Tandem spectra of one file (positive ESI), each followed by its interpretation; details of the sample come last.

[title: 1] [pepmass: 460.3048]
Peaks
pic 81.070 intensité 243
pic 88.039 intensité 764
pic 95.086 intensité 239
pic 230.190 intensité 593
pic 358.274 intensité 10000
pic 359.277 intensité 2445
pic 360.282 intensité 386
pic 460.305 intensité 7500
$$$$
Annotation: Tentative formulas, best first: C27H42NO5+ (92% of fragment height). Top candidate: [M+H]+ of C27H41NO5. Assuming C27H42NO5+: fragment formulas: 358.274 C23H36NO2+, 230.190 C16H24N+, 88.039 C3H6NO2+. Retention 7.7 min.

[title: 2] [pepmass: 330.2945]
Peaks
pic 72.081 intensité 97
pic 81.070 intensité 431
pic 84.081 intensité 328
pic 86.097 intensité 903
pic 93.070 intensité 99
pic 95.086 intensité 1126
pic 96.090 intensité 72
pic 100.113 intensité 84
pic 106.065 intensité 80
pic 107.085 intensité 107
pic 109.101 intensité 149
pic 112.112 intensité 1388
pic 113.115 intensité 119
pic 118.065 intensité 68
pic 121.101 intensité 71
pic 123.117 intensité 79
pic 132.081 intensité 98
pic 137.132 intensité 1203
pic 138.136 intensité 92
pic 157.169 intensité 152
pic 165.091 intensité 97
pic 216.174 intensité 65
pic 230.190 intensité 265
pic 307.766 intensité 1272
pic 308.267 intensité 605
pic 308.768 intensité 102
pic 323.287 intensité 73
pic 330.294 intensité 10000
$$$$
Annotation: Small ions: 157.169 C9H21N2+, 112.112 C7H14N+, 109.101 C8H13+, 107.085 C8H11+, 106.065 C7H8N+, 100.113 C6H14N+, 95.086 C7H11+, 93.070 C7H9+, 86.097 C5H12N+, 84.081 C5H10N+, 81.070 C6H9+, 72.081 C4H10N+. Commonly read as 86.097 (leucine or isoleucine immonium), 84.081 (lysine or pipecolate immonium), though other structures fit. Retention 8.0 min.

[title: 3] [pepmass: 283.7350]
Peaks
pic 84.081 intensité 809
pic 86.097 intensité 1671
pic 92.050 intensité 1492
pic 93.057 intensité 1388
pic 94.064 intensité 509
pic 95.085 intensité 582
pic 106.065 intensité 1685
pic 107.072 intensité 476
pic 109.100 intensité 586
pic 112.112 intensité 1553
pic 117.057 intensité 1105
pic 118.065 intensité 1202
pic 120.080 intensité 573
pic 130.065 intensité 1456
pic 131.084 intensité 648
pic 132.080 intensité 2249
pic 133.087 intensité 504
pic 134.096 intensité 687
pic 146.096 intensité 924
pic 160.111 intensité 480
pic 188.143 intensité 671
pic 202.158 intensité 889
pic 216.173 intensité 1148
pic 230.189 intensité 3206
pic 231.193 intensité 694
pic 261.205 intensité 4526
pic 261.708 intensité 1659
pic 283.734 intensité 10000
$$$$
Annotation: Not annotated. Retention 7.8 min.

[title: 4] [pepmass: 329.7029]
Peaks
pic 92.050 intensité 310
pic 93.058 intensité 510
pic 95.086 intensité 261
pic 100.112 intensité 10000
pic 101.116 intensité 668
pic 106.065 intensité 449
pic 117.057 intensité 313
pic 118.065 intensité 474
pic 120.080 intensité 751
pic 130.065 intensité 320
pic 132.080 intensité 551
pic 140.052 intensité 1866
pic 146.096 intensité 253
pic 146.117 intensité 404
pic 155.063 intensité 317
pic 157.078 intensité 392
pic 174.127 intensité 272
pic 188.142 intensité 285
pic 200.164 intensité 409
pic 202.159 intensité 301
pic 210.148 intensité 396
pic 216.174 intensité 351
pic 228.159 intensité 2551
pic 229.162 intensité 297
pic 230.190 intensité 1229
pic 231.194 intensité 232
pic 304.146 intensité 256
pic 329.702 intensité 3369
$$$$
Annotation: Small ions: 120.080 C8H10N+, 100.112 C6H14N+. Retention 7.8 min.

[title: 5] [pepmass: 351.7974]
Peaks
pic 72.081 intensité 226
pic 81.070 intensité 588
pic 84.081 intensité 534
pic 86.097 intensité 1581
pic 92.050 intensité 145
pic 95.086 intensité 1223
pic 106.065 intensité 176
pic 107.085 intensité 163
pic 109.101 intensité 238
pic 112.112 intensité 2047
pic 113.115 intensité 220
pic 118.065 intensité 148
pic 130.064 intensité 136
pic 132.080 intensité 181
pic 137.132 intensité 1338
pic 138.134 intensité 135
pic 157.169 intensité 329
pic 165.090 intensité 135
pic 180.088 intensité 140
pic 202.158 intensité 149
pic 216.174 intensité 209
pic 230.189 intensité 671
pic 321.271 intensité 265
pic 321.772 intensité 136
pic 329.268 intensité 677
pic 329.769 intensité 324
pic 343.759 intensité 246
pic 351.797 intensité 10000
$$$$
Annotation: Small ions: 118.065 C8H8N+, 112.112 C7H14N+, 109.101 C8H13+, 107.085 C8H11+, 106.065 C7H8N+, 95.086 C7H11+, 92.050 C6H6N+, 86.097 C5H12N+, 84.081 C5H10N+, 81.070 C6H9+, 72.081 C4H10N+. Commonly read as 86.097 (leucine or isoleucine immonium), 84.081 (lysine or pipecolate immonium), though other structures fit. Retention 7.8 min.

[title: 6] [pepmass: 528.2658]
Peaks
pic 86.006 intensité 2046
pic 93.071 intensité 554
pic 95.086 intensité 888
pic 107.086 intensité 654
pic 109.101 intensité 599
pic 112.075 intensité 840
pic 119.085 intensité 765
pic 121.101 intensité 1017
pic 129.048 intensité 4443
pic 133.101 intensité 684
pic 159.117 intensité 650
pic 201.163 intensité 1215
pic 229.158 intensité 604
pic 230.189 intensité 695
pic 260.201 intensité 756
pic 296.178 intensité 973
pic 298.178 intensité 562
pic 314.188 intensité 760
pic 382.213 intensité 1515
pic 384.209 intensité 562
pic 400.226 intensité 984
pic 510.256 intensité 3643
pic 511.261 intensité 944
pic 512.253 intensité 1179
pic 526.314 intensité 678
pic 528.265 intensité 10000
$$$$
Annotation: Mass differences fit H2O to 510.256. Small ions: 159.117 C12H15+, 133.101 C10H13+, 119.085 C9H11+, 107.086 C8H11+, 95.086 C7H11+, 93.071 C7H9+. Retention 7.9 min.

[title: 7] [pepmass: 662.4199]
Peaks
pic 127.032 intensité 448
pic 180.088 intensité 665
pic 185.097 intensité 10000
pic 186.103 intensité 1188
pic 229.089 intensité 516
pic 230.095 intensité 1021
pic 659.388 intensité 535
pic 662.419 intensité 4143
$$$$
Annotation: Tentative formulas, best first: C35H62NNaO7P+ (100% of fragment height). Retention 7.7 min.

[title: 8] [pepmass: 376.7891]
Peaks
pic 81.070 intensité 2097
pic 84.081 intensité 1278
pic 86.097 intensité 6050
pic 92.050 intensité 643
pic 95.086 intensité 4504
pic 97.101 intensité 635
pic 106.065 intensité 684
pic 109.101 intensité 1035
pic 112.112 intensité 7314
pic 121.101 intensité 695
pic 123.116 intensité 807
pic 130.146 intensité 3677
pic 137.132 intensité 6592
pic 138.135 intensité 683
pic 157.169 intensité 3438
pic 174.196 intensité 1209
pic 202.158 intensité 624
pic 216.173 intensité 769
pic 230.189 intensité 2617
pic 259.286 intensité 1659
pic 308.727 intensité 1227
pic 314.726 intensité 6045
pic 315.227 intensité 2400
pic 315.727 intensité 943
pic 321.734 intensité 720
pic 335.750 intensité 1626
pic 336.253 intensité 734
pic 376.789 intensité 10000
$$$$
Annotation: Mass differences fit C5H8 to 308.727. Small ions: 174.196 C9H24N3+, 157.169 C9H21N2+, 112.112 C7H14N+, 109.101 C8H13+, 106.065 C7H8N+, 97.101 C7H13+, 95.086 C7H11+, 92.050 C6H6N+, 86.097 C5H12N+, 84.081 C5H10N+, 81.070 C6H9+. Commonly read as 86.097 (leucine or isoleucine immonium), 84.081 (lysine or pipecolate immonium), though other structures fit. Retention 7.9 min.

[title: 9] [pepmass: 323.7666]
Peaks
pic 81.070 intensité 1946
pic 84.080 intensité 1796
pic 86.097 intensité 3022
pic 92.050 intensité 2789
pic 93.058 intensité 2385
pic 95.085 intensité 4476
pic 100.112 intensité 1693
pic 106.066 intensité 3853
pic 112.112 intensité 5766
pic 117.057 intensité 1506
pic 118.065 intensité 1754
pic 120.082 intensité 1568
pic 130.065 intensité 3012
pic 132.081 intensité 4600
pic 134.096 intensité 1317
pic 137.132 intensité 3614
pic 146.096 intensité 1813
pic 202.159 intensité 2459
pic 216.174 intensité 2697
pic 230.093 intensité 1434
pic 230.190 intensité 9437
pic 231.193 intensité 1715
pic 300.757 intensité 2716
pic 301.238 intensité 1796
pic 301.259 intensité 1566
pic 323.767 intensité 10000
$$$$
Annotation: Small ions: 120.082 C8H10N+, 118.065 C8H8N+, 112.112 C7H14N+, 106.066 C7H8N+, 100.112 C6H14N+, 95.085 C7H11+, 92.050 C6H6N+, 86.097 C5H12N+, 84.080 C5H10N+, 81.070 C6H9+. Commonly read as 120.082 (phenylalanine immonium), 86.097 (leucine or isoleucine immonium), 84.080 (lysine or pipecolate immonium), though other structures fit. Retention 7.8 min.

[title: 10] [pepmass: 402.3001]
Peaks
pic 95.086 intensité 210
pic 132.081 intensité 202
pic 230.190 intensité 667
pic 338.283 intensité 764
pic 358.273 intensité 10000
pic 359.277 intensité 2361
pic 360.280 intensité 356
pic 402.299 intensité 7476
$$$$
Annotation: Tentative formulas, best first: C25H40NO3+ (83% of fragment height). Top candidate: [M+H]+ of C25H39NO3. Assuming C25H40NO3+: main product ions: 358.273 C23H36NO2+, 338.283 C24H36N+, 230.190 C16H24N+. Retention 7.8 min.

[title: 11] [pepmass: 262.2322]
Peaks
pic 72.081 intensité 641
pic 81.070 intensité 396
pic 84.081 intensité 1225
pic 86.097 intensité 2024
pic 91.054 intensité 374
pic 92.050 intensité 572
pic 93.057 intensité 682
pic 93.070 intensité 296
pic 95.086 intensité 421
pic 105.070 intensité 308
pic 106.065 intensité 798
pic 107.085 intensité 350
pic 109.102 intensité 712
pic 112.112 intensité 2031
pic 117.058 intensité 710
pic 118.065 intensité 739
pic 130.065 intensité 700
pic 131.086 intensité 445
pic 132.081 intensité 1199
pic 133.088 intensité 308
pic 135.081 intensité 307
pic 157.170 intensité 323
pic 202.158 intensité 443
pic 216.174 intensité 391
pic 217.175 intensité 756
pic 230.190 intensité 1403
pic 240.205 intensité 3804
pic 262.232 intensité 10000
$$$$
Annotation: Mass differences fit C2H7N to 217.175. Small ions: 157.170 C9H21N2+, 86.097 C5H12N+, 72.081 C4H10N+. Commonly read as 86.097 (leucine or isoleucine immonium), though other structures fit. Retention 8.0 min.

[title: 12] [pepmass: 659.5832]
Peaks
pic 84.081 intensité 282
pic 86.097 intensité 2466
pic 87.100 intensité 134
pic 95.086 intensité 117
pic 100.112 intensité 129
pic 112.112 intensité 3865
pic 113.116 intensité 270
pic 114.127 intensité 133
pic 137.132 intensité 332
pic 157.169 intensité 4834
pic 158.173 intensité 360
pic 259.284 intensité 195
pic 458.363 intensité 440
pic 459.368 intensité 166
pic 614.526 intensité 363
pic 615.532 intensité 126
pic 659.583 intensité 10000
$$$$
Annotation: Small ions: 157.169 C9H21N2+, 112.112 C7H14N+, 86.097 C5H12N+, 84.081 C5H10N+. Commonly read as 86.097 (leucine or isoleucine immonium), though other structures fit. Retention 8.0 min.

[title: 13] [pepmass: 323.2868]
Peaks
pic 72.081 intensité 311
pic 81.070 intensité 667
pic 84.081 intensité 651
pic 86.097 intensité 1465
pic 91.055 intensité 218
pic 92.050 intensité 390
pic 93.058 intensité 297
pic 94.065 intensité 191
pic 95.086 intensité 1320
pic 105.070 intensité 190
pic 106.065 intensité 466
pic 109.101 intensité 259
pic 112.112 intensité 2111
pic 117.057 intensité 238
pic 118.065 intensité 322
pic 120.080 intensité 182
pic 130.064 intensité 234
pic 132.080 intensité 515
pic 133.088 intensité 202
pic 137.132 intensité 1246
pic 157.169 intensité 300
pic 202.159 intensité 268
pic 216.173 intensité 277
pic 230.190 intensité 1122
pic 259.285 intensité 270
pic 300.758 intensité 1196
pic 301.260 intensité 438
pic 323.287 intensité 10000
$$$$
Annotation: Small ions: 120.080 C8H10N+, 118.065 C8H8N+, 112.112 C7H14N+, 109.101 C8H13+, 106.065 C7H8N+, 105.070 C8H9+, 95.086 C7H11+, 94.065 C6H8N+, 92.050 C6H6N+, 91.055 C7H7+, 86.097 C5H12N+, 84.081 C5H10N+, 81.070 C6H9+, 72.081 C4H10N+. Commonly read as 86.097 (leucine or isoleucine immonium), 84.081 (lysine or pipecolate immonium), though other structures fit. Retention 7.9 min.

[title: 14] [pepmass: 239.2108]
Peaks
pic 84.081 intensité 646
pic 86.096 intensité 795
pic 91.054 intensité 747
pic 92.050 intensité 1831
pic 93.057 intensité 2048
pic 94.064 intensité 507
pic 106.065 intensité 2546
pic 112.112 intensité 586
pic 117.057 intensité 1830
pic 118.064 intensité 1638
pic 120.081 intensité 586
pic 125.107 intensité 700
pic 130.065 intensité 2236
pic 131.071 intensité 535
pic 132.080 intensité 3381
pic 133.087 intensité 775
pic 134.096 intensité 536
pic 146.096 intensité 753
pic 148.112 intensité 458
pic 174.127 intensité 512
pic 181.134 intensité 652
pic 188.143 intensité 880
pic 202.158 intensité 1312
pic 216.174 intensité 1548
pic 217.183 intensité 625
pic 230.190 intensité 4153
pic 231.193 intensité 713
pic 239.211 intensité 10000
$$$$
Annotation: Small ions: 112.112 C7H14N+, 86.096 C5H12N+, 84.081 C5H10N+. Commonly read as 86.096 (leucine or isoleucine immonium), 84.081 (lysine or pipecolate immonium), though other structures fit. Retention 8.0 min.

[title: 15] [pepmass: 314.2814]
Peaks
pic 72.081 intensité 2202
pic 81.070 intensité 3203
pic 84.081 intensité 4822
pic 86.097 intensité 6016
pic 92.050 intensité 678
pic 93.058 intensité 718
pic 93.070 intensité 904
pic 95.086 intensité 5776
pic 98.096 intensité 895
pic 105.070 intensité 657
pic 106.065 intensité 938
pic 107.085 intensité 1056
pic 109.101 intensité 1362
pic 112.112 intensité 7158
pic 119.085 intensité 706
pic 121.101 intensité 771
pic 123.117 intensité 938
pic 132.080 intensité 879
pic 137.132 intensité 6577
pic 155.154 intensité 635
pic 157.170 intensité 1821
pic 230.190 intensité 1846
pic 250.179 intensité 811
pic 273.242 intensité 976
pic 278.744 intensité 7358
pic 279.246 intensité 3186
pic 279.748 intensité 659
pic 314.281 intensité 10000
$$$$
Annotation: Small ions: 157.170 C9H21N2+, 155.154 C9H19N2+, 132.080 C9H10N+, 112.112 C7H14N+, 109.101 C8H13+, 107.085 C8H11+, 106.065 C7H8N+, 105.070 C8H9+, 98.096 C6H12N+, 95.086 C7H11+, 93.070 C7H9+, 92.050 C6H6N+, 86.097 C5H12N+, 84.081 C5H10N+, 81.070 C6H9+, 72.081 C4H10N+. Commonly read as 86.097 (leucine or isoleucine immonium), 84.081 (lysine or pipecolate immonium), though other structures fit. Retention 8.1 min.

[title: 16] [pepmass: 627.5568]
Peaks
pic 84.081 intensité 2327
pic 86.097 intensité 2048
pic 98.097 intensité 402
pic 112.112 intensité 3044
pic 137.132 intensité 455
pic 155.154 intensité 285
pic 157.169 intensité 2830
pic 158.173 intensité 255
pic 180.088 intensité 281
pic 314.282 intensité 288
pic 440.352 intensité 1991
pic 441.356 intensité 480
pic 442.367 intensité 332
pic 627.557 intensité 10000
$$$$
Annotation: Small ions: 157.169 C9H21N2+, 155.154 C9H19N2+, 112.112 C7H14N+, 98.097 C6H12N+, 86.097 C5H12N+, 84.081 C5H10N+. Commonly read as 86.097 (leucine or isoleucine immonium), 84.081 (lysine or pipecolate immonium), though other structures fit. Tentative formulas, best first: C39H71N4O2+ (96% of fragment height). Retention 8.1 min.

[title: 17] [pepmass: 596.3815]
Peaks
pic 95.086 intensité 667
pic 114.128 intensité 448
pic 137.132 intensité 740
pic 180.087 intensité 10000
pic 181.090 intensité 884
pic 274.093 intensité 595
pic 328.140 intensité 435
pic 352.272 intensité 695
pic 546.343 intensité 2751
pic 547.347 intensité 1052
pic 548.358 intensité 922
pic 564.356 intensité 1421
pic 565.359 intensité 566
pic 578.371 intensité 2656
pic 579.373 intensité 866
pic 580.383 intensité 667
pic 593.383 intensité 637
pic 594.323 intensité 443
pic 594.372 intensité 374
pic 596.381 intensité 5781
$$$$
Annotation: Mass differences fit H2O to 578.371, CH4O to 564.356. Small ions: 95.086 C7H11+. Tentative formulas, best first: C32H54NO9+ (89% of fragment height). Retention 8.2 min.

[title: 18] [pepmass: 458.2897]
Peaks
pic 95.086 intensité 622 = C7H11+
pic 118.065 intensité 419 = C8H8N+
pic 123.116 intensité 409
pic 134.097 intensité 698 = C9H12N+
pic 137.132 intensité 413
pic 186.039 intensité 822 = C7H8NO5+
pic 230.190 intensité 688 = C16H24N+
pic 298.184 intensité 541
pic 344.295 intensité 846 = C23H38NO+
pic 458.290 intensité 10000 = C27H40NO5+ (precursor)
$$$$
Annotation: Ion formula probably C27H40NO5+. Retention 8.0 min.
Ranked candidates for C27H39NO5 [M+H]+: 0.12 CC(C)(C)OC(=O)CC(CCCC1CCCCC1)C(=O)N1C(=O)OCC1Cc1ccccc1; 0.88 none of these

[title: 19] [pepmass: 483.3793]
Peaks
pic 79.055 intensité 203
pic 81.070 intensité 3040 = C6H9+
pic 83.085 intensité 258
pic 86.097 intensité 1493 = C5H12N+
pic 95.086 intensité 349
pic 97.101 intensité 246
pic 99.044 intensité 371
pic 99.080 intensité 392
pic 109.065 intensité 1147 = C7H9O+
pic 127.075 intensité 3955 = C7H11O2+
pic 128.078 intensité 352
pic 132.102 intensité 3669 = C6H14NO2+
pic 133.103 intensité 269
pic 137.132 intensité 335
pic 142.122 intensité 454 = C8H16NO+
pic 156.138 intensité 378
pic 170.153 intensité 357
pic 226.216 intensité 2494 = C14H28NO+
pic 227.220 intensité 251
pic 230.190 intensité 445 = C16H24N+
pic 240.158 intensité 308
pic 258.169 intensité 10000 = C13H24NO4+
pic 259.172 intensité 1267
pic 483.379 intensité 2161 = C27H51N2O5+ (precursor)
$$$$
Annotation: Ion formula probably C27H51N2O5+. Retention 8.2 min.

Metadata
Sample origin: Tethya (sponge)
Preparation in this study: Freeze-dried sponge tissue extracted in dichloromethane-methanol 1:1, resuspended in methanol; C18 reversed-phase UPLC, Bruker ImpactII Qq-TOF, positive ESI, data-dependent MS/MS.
Sample: extract: dichloromethane-methanol (1:1); method: C18 reversed phase, positive ESI, Bruker ImpactII Qq-TOF; material: frozen sponge tissue; setting: Solomon Islands
Dataset: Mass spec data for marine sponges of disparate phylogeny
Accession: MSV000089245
